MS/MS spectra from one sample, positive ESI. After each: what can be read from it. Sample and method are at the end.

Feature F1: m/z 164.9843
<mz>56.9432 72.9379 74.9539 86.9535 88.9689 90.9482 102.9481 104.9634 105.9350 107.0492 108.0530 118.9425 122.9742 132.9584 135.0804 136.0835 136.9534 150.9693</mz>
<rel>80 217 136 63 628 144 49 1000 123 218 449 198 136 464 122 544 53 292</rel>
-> Reads as inorganic or metal-containing ion. Confidence 0.80. tR 723 s. Collision energy 30.

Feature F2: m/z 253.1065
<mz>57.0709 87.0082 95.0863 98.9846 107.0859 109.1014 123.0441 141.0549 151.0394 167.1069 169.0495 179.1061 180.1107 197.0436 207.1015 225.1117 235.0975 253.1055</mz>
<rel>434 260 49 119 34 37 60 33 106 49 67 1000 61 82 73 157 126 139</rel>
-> Losses from the precursor: H2O to 235.0975. Fragments with one fitting formula: 123.0441 C7H7O2+, 87.0082 C3H3O3+. Formula: undetermined. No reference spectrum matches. tR 723 s. Collision energy 30.

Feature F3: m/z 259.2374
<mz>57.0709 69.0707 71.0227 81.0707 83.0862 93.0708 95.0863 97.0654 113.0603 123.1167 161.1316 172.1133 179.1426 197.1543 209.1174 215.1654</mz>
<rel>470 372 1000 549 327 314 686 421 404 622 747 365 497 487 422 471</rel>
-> Ion formula probably C14H31N2O2+. This scan alone may not settle the call. Confidence 0.69. tR 723 s. Collision energy 30.
Fragment ions: 57.0709 C4H9+; 69.0707 C5H9+; 81.0707 C6H9+; 83.0862 C6H11+; 93.0708 C7H9+; 95.0863 C7H11+; 97.0654 C6H9O+; 113.0603 C6H9O2+; 123.1167 C9H15+

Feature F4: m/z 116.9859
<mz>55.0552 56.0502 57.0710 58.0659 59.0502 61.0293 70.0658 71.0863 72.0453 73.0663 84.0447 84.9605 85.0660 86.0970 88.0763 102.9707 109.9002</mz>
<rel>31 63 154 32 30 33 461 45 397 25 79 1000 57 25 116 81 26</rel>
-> Losses from the precursor: CH4O to 84.9605. Formula: undetermined. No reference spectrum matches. tR 723 s. Collision energy 30.

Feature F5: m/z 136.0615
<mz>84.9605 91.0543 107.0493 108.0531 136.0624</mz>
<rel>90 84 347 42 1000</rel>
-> Ion formula probably C5H6N5+. tR 724 s. Collision energy 30.

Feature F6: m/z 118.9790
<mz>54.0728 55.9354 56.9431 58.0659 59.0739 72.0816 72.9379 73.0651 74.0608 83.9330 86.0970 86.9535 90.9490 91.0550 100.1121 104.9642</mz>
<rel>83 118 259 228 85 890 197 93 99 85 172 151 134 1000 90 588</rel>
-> Reads as inorganic or metal-containing ion. This scan alone may not settle the call. Confidence 0.78. tR 724 s. Collision energy 30.

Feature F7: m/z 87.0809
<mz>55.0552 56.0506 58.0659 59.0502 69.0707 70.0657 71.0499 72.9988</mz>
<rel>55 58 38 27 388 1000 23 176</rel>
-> Losses from the precursor: H2O to 69.0707. Fragments with one fitting formula: 69.0707 C5H9+. Formula: undetermined. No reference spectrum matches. tR 725 s. Collision energy 30.

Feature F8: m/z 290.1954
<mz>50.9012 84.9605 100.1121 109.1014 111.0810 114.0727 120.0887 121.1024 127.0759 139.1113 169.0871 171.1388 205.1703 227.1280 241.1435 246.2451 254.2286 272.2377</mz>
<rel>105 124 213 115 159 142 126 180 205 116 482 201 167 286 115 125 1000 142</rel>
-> Ion formula probably C14H28NO5+. This spectrum alone may not be enough to confirm it. tR 726 s. Collision energy 30.

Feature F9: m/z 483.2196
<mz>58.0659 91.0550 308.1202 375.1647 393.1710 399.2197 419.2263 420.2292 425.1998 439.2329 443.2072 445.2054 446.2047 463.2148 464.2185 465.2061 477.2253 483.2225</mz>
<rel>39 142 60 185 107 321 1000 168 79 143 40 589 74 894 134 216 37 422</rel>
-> Ion formula probably C26H29F2N4O3+. Confidence 0.58. tR 726 s. Collision energy 30.
Fragment ions: 308.1202 C18H15FN3O+; 375.1647 C19H21F2N4O2+; 425.1998 C23H26FN4O3+ (C3H3F lost); 439.2329 C25H29F2N4O+ (CO2 lost); 463.2148 C26H28FN4O3+ (HF lost); 483.2225 C26H29F2N4O3+ precursor
Possible structures for C26H28F2N4O3 [M+H]+ (probability): CC1CN(c2c(F)c(NCc3ccccc3)c3c(=O)c(C(=O)O)cn(C4CC4)c3c2F)CC(C)N1: 0.16; not listed: 0.84

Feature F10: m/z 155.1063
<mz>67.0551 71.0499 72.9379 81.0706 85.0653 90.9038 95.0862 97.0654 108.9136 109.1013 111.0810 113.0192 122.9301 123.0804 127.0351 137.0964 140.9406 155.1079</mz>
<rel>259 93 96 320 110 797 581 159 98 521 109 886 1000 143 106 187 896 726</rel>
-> Likely formula C9H14O2 ([M+H]+, ion C9H15O2+). Much of the strong signal is not assigned to this ion. tR 727 s. Collision energy 30.

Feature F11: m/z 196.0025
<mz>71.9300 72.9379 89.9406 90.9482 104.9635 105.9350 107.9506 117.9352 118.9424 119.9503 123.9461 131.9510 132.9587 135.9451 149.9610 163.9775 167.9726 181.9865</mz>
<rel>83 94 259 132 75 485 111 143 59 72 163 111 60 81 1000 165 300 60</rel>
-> Reads as inorganic or metal-containing ion. Confidence 0.80. tR 727 s. Collision energy 30.

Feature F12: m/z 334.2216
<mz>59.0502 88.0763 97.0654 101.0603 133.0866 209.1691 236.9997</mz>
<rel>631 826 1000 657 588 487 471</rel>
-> Ion formula probably C16H32NO6+. Confidence 0.87. tR 728 s. Collision energy 30.
Fragment ions: 59.0502 C3H7O+; 88.0763 C4H10NO+; 97.0654 C6H9O+; 101.0603 C5H9O2+; 133.0866 C6H13O3+

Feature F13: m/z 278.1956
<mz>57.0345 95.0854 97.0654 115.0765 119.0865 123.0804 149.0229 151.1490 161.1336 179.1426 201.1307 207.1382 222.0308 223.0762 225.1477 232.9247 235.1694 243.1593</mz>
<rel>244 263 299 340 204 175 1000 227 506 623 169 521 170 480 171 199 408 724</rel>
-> Likely formula C13H24O5 ([M+NH4]+, ion C13H28NO5+). Confidence 0.75. tR 728 s. Collision energy 30.
Fragment ions: 57.0345 C3H5O+; 95.0854 C7H11+; 97.0654 C6H9O+; 115.0765 C6H11O2+; 119.0865 C9H11+; 123.0804 C8H11O+; 151.1490 C11H19+; 161.1336 C12H17+; 207.1382 C13H19O2+ (H9NO3 lost); 243.1593 C13H23O4+ (H2O + NH3 lost)
Possible structures for C13H24O5 [M+NH4]+ (probability): 2-hydroxytridecanedioic acid, O=C(O)CCCCCCCCCCC(O)C(=O)O: 0.19; not listed: 0.81

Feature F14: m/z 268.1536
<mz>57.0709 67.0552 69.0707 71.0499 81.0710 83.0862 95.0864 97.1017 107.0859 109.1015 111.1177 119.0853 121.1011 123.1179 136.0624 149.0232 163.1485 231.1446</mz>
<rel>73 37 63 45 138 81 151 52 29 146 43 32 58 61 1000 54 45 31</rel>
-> Ion formula probably C14H22NO4+. Much of the strong signal is not assigned to this ion. tR 728 s. Collision energy 30.

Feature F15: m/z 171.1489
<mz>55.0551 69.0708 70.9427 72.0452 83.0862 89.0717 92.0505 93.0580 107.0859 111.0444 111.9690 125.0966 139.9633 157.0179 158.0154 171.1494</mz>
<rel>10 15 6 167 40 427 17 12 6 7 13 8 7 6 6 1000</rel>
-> [M+H]+ of C9H18N2O; best candidate, uncertain: 3-Cyclohexyl-1,1-dimethylurea, CN(C)C(=O)NC1CCCCC1. Confidence 0.66. tR 729 s. Collision energy 30.
Fragment ions: 72.0452 C3H6NO+ (C6H13N lost); 83.0862 C6H11+ (C3H8N2O lost); 89.0717 C3H9N2O+ (C6H10 lost); 171.1494 C9H19N2O+ precursor
Possible structures for C9H18N2O [M+H]+ (probability): 3-Cyclohexyl-1,1-dimethylurea, CN(C)C(=O)NC1CCCCC1: 0.66; not listed: 0.34

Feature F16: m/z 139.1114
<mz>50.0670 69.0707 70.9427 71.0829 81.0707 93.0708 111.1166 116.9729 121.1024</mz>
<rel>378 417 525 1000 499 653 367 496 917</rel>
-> Composition C9H15O+; not identified further. Confidence 0.91. tR 730 s. Collision energy 30.
Fragment ions: 69.0707 C5H9+ (C4H6O lost); 81.0707 C6H9+ (C3H6O lost); 93.0708 C7H9+ (C2H6O lost); 111.1166 C8H15+ (CO lost); 121.1024 C9H13+ (H2O lost)
Possible structures (probability): 1-methyl-1,3,3a,4,5,7a-hexahydro-2-benzofuran, CC1OCC2CCC=CC21 as [M+H]+: 0.12; 2-methyl-2-[(E)-prop-1-enyl]cyclopentan-1-one, CC=CC1(C)CCCC1=O as [M+H]+: 0.05; 10-oxabicyclo[7.1.0]dec-2-ene, C1=CC2OC2CCCCC1 as [M+H]+: 0.04; -Nonanolactone, CCCCCC1CCC(=O)O1 as [M+H-H2O]+: 0.04; not listed: 0.75

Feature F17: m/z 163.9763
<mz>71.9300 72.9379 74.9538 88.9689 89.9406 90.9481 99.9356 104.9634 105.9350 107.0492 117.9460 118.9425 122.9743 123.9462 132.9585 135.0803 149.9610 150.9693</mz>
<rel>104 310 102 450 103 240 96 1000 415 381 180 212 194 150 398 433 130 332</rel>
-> Reads as inorganic or metal-containing ion. Confidence 0.80. tR 730 s. Collision energy 30.

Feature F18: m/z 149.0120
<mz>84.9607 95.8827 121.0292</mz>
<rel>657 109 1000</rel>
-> Reads as inorganic or metal-containing ion. This scan alone may not settle the call. Confidence 0.78. tR 731 s. Collision energy 30.

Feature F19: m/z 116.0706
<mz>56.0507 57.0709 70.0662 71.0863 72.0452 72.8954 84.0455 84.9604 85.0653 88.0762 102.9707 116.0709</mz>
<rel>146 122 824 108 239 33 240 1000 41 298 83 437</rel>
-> Likely formula C5H9NO2 ([M+H]+, ion C5H10NO2+). Confidence 0.91. tR 731 s. Collision energy 30.
Fragment ions: 57.0709 C4H9+ (CHNO2 lost); 70.0662 C4H8N+ (CH2O2 lost); 72.0452 C3H6NO+ (C2H4O lost); 84.0455 C4H6NO+ (CH4O lost); 88.0762 C4H10NO+ (CO lost); 116.0709 C5H10NO2+ precursor

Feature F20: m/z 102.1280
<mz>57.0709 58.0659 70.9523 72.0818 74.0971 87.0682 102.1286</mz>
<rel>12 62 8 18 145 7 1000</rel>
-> [M+H]+ of C6H15N, probably Triethylamine, CCN(CC)CC. Likely class: Organonitrogen compounds. Confidence 0.77. tR 732 s. Collision energy 30.
Fragment ions: 57.0709 C4H9+ (C2H7N lost); 58.0659 C3H8N+ (C3H8 lost); 72.0818 C4H10N+ (C2H6 lost); 74.0971 C4H12N+ (C2H4 lost); 102.1286 C6H16N+ precursor
Possible structures for C6H15N [M+H]+ (probability): Triethylamine, CCN(CC)CC: 0.77; not listed: 0.23

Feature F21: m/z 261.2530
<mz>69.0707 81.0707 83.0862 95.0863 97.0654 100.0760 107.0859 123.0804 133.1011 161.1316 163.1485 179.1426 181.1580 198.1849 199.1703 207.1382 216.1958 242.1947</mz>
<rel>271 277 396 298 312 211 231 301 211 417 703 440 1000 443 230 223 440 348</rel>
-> Losses from the precursor: C2H7N to 216.1958. Formula: undetermined. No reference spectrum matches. tR 732 s. Collision energy 30.

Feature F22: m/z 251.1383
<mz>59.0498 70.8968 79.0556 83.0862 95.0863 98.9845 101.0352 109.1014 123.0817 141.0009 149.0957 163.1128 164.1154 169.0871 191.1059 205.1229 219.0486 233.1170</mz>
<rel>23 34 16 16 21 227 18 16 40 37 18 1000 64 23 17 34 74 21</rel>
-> Fragments with one fitting formula: 163.1128 C11H15O+. Tentative formulas, best first: C13H19N2O3+, score 0.43. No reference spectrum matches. tR 732 s. Collision energy 30.

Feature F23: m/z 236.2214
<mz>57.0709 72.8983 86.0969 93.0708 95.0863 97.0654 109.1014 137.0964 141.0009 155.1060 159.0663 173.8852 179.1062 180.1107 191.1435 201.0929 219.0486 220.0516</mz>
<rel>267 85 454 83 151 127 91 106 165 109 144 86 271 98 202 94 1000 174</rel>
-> Formula: undetermined. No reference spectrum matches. tR 732 s. Collision energy 30.

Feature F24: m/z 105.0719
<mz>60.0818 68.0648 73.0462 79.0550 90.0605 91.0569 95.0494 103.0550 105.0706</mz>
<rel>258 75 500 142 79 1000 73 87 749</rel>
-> Losses from the precursor: CH4O to 73.0462. Fragments with one fitting formula: 103.0550 C8H7+, 79.0550 C6H7+. Formula: undetermined. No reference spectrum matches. tR 733 s. Collision energy 30.

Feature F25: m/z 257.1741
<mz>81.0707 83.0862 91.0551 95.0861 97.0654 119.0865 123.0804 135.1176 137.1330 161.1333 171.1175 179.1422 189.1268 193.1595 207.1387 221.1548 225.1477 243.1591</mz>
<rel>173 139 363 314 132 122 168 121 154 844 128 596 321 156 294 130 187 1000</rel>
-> A weak lead: FA 13:2;O2 methyl ester, C14H24O4, [M+H]+. Confidence 0.55. tR 733 s. Collision energy 30.
Fragment ions: 81.0707 C6H9+; 83.0862 C6H11+; 91.0551 C7H7+; 95.0861 C7H11+; 97.0654 C6H9O+; 119.0865 C9H11+; 123.0804 C8H11O+; 135.1176 C10H15+; 137.1330 C10H17+; 161.1333 C12H17+ (C2H8O4 lost); 171.1175 C13H15+ (CH10O4 lost); 193.1595 C13H21O+ (CH2O2 + H2O lost); 207.1387 C13H19O2+ (CH6O2 lost); 221.1548 C14H21O2+ (2 H2O lost); 243.1591 C13H23O4+ (CH2 lost)

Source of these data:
Organism: Homo sapiens
Acquired on: Agilent 6545 QTOF
Strain: MDA-MB-231
Genotype: control (empty vector)
Extract: 80% methanol
Material: breast cancer cells
This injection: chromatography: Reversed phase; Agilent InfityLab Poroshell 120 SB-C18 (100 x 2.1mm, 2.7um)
Dataset: Transcriptional regulation of amino acid metabolism by KDM2B
Accession: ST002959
